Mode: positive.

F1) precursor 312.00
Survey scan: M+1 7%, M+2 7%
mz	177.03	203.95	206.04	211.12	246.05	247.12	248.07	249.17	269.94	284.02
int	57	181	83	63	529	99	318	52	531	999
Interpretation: Likely inorganic or metal-containing ion. This scan alone may not settle the call. Estimated probability 0.78. Retention time: 0.7 min. Collision energy 35.

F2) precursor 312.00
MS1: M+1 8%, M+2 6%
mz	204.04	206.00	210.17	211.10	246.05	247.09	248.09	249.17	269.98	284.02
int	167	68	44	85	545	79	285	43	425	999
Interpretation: Likely inorganic or metal-containing ion. This scan alone may not settle the call. Estimated probability 0.78. Retention time: 1.1 min. Collision energy 35.

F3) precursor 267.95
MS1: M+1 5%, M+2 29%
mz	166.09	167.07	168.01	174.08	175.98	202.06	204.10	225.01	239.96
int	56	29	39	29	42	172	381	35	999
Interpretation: Likely inorganic or metal-containing ion. This scan alone may not settle the call. Estimated probability 0.78. Retention time: 0.9 min. Collision energy 35.

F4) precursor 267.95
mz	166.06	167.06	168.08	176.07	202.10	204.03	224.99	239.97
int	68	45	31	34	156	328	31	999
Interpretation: Likely inorganic or metal-containing ion. This scan alone may not settle the call. Estimated probability 0.78. Retention time: 0.9 min. Collision energy 35.

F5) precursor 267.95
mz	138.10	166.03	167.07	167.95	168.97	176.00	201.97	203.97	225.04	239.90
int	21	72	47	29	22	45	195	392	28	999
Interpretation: Likely inorganic or metal-containing ion. This scan alone may not settle the call. Estimated probability 0.78. Retention time: 0.8 min. Collision energy 35.

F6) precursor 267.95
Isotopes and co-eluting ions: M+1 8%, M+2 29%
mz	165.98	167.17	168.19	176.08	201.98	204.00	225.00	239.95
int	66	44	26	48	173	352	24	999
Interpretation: Likely inorganic or metal-containing ion. This scan alone may not settle the call. Estimated probability 0.78. Retention time: 0.7 min. Collision energy 35.

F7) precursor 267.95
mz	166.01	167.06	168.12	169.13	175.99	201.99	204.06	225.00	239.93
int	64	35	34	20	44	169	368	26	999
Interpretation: Likely inorganic or metal-containing ion. Estimated probability 0.80. Retention time: 1.1 min. Collision energy 35.

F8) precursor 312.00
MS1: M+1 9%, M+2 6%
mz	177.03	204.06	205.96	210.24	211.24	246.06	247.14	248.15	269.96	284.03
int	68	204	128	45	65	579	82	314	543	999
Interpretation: Likely inorganic or metal-containing ion. This scan alone may not settle the call. Estimated probability 0.78. Retention time: 0.6 min. Collision energy 35.

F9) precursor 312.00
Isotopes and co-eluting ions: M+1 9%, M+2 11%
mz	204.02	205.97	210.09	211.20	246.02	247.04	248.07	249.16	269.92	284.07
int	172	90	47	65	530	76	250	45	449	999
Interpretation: Likely inorganic or metal-containing ion. This scan alone may not settle the call. Estimated probability 0.78. Retention time: 1.0 min. Collision energy 35.

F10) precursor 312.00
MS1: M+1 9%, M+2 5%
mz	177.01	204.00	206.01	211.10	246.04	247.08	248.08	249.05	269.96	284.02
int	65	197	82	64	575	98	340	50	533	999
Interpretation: Likely inorganic or metal-containing ion. This scan alone may not settle the call. Estimated probability 0.78. Retention time: 0.6 min. Collision energy 35.

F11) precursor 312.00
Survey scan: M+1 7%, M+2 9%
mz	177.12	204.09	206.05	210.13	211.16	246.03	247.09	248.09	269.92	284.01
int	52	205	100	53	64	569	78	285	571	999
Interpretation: Likely inorganic or metal-containing ion. This scan alone may not settle the call. Estimated probability 0.78. Retention time: 0.9 min. Collision energy 35.

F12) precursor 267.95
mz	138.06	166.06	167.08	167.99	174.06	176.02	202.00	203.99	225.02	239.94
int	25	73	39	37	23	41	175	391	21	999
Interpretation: Likely inorganic or metal-containing ion. This scan alone may not settle the call. Estimated probability 0.78. Retention time: 1.1 min. Collision energy 35.

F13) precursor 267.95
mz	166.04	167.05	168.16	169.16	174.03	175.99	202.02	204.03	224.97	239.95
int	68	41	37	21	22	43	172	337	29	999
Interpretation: Likely inorganic or metal-containing ion. This scan alone may not settle the call. Estimated probability 0.78. Retention time: 0.7 min. Collision energy 35.

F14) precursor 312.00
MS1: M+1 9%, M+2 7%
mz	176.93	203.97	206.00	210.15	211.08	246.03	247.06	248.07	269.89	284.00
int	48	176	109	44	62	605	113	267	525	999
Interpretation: Likely inorganic or metal-containing ion. This scan alone may not settle the call. Estimated probability 0.78. Retention time: 0.7 min. Collision energy 35.

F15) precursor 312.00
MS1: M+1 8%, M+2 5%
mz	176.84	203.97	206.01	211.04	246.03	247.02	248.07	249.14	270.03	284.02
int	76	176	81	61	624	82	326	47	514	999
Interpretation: Likely inorganic or metal-containing ion. This scan alone may not settle the call. Estimated probability 0.78. Retention time: 0.9 min. Collision energy 35.

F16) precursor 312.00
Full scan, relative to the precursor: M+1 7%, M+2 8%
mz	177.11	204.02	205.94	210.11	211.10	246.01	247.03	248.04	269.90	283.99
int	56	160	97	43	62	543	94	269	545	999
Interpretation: Likely inorganic or metal-containing ion. This scan alone may not settle the call. Estimated probability 0.78. Retention time: 1.0 min. Collision energy 35.

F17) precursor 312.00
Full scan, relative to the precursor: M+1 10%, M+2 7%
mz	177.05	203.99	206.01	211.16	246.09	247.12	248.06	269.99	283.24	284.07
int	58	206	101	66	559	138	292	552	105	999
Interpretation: Likely inorganic or metal-containing ion. This scan alone may not settle the call. Estimated probability 0.78. Retention time: 1.1 min. Collision energy 35.

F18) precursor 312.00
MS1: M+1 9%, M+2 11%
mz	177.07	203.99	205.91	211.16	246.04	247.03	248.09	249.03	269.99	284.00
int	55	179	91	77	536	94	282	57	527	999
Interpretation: Likely inorganic or metal-containing ion. This scan alone may not settle the call. Estimated probability 0.78. Retention time: 1.1 min. Collision energy 35.

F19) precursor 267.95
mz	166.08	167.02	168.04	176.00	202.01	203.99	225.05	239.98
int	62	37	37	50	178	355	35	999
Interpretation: Likely inorganic or metal-containing ion. This scan alone may not settle the call. Estimated probability 0.78. Retention time: 0.8 min. Collision energy 35.

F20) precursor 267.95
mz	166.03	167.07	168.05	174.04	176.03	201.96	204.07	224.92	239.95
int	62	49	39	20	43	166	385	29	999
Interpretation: Likely inorganic or metal-containing ion. This scan alone may not settle the call. Estimated probability 0.78. Retention time: 0.9 min. Collision energy 35.

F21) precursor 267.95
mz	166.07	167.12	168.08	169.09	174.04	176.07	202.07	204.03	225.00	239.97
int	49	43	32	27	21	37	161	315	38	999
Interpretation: Likely inorganic or metal-containing ion. This scan alone may not settle the call. Estimated probability 0.78. Retention time: 1.1 min. Collision energy 35.

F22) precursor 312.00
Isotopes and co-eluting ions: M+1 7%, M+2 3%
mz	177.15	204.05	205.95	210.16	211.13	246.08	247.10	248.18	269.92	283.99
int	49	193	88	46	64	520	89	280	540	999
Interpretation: Likely inorganic or metal-containing ion. This scan alone may not settle the call. Estimated probability 0.78. Retention time: 0.8 min. Collision energy 35.

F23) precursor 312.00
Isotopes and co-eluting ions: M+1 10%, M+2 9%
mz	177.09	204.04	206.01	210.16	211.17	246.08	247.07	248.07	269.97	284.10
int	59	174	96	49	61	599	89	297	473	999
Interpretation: Likely inorganic or metal-containing ion. This scan alone may not settle the call. Estimated probability 0.78. Retention time: 1.0 min. Collision energy 35.

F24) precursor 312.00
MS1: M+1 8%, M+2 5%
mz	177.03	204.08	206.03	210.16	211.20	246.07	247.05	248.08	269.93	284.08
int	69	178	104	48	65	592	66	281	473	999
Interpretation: Likely inorganic or metal-containing ion. This scan alone may not settle the call. Estimated probability 0.78. Retention time: 0.9 min. Collision energy 35.

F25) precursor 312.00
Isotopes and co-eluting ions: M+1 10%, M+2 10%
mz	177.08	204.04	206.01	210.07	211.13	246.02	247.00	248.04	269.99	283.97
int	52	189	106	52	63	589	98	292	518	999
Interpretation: Likely inorganic or metal-containing ion. This scan alone may not settle the call. Estimated probability 0.78. Retention time: 0.8 min. Collision energy 35.

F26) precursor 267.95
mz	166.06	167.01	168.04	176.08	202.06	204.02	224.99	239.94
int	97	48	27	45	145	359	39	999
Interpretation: Likely inorganic or metal-containing ion. This scan alone may not settle the call. Estimated probability 0.78. Retention time: 0.7 min. Collision energy 35.

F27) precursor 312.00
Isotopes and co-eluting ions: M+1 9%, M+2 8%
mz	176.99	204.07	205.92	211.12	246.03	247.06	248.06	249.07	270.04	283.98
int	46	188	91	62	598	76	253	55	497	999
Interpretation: Likely inorganic or metal-containing ion. This scan alone may not settle the call. Estimated probability 0.78. Retention time: 0.9 min. Collision energy 35.

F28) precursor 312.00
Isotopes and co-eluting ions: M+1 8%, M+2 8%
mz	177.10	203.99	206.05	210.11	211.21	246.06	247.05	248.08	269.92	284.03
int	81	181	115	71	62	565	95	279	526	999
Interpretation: Likely inorganic or metal-containing ion. This scan alone may not settle the call. Estimated probability 0.78. Retention time: 1.0 min. Collision energy 35.

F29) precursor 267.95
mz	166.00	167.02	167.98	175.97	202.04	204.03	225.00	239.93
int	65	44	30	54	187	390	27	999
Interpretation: Likely inorganic or metal-containing ion. This scan alone may not settle the call. Estimated probability 0.78. Retention time: 0.8 min. Collision energy 35.

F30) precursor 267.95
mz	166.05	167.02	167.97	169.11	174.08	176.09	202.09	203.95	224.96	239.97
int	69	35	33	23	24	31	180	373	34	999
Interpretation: Likely inorganic or metal-containing ion. This scan alone may not settle the call. Estimated probability 0.78. Retention time: 1.0 min. Collision energy 35.

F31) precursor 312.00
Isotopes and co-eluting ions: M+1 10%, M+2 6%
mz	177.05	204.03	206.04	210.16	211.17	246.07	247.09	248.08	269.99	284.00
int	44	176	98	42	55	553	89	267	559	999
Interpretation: Likely inorganic or metal-containing ion. This scan alone may not settle the call. Estimated probability 0.78. Retention time: 0.8 min. Collision energy 35.

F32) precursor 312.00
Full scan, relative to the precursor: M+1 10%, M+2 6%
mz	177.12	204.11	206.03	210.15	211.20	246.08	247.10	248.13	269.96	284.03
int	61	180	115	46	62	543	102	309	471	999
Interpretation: Likely inorganic or metal-containing ion. This scan alone may not settle the call. Estimated probability 0.78. Retention time: 0.6 min. Collision energy 35.

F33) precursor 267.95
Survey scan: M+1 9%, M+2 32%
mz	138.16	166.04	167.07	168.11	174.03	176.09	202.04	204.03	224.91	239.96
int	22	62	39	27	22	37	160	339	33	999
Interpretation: Likely inorganic or metal-containing ion. This scan alone may not settle the call. Estimated probability 0.78. Retention time: 0.8 min. Collision energy 35.

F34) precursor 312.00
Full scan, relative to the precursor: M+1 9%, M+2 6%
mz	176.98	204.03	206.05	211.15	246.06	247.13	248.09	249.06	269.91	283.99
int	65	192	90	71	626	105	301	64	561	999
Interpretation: Likely inorganic or metal-containing ion. Estimated probability 0.80. Retention time: 0.8 min. Collision energy 35.

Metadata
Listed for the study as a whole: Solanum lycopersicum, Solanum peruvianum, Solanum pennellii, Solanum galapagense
Mass spectrometer: LTQ-FT (Thermo Fisher Scientific)
Sample metadata: cultivar: LA0372; tissue: fruit; organism: Solanum peruvianum
Title: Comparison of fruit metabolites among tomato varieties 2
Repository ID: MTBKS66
